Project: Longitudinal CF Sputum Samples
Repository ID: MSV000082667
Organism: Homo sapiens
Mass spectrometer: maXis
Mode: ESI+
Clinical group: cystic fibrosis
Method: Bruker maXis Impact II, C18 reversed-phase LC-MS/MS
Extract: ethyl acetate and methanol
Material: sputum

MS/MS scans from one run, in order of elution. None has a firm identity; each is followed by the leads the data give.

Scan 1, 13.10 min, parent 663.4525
663.447 16 C42H64O4P+ precursor
608.391 24
607.391 63 C38H56O4P+
553.333 6
552.331 22
551.328 76 C34H48O4P+
519.275 7
497.264 8
496.265 27
495.264 100 C30H40O4P+
439.198 37
399.169 6
383.143 7
379.170 6
361.188 6
351.147 5
326.986 6
269.159 6
221.112 9
210.083 6
195.095 8
170.987 6
Result: [M+H]+ of C42H63O4P; probably Tris(2,4-di-tert-butylphenyl)phosphate, CC(C)(C)c1ccc(OP(=O)(Oc2ccc(C(C)(C)C)cc2C(C)(C)C)Oc2ccc(C(C)(C)C)cc2C(C)(C)C)c(C(C)(C)C)c1 or a near isomer. Estimated probability 0.72.
Possible structures for C42H63O4P [M+H]+ (probability): Tris(2,4-di-tert-butylphenyl)phosphate, CC(C)(C)c1ccc(OP(=O)(Oc2ccc(C(C)(C)C)cc2C(C)(C)C)Oc2ccc(C(C)(C)C)cc2C(C)(C)C)c(C(C)(C)C)c1, p=0.40; not listed, p=0.60

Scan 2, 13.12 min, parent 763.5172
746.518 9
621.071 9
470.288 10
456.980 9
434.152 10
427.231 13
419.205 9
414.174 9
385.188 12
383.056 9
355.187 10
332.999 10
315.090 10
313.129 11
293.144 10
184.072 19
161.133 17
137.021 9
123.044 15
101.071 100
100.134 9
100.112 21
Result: Low-mass fragments fit 123.044 C7H7O2+, 101.071 C4H9N2O+, 100.112 C6H14N+. No formula scored well. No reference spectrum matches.

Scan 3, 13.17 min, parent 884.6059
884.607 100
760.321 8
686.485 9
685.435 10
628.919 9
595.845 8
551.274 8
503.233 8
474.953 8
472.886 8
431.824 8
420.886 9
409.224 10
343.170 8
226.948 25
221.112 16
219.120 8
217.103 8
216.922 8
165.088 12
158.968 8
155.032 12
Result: The ion is C46H87NNaO13+. This ion alone may not settle the call.

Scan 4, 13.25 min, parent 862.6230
845.617 7
844.615 35 C46H86NO12+
820.923 8
804.312 7
684.570 7
673.174 7
648.309 7
568.760 7
540.529 33
521.510 26
520.506 100 C34H66NO2+
503.499 8
502.497 35 C34H64NO+
472.145 8
282.278 11 C18H36NO+
265.259 7
264.267 88
256.262 11
236.898 7
204.106 8
184.078 18
139.081 7
Result: Probably Hex2Cer 34:1;O2, C46H87NO13, as [M+H]+. Estimated probability 0.87.

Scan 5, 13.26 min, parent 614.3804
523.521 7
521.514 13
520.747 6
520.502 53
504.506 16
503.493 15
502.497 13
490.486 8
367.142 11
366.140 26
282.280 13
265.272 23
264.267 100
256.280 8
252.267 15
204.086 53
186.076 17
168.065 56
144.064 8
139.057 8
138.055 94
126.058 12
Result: Low-mass fragments fit 168.065 C8H10NO3+, 138.055 C7H8NO2+. No formula scored well. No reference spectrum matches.

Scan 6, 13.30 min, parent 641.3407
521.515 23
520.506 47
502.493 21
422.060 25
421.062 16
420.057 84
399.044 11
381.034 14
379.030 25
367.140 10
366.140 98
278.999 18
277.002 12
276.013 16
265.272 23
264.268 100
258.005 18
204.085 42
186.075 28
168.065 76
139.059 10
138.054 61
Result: Low-mass fragments fit 168.065 C8H10NO3+. No formula scored well. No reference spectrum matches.

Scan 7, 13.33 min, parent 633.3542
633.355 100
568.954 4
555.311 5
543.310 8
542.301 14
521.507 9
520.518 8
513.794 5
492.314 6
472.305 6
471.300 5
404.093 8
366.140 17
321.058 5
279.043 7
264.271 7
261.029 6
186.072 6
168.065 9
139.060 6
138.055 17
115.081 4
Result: Low-mass fragments fit 168.065 C8H10NO3+, 138.055 C7H8NO2+. No formula scored well. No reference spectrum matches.
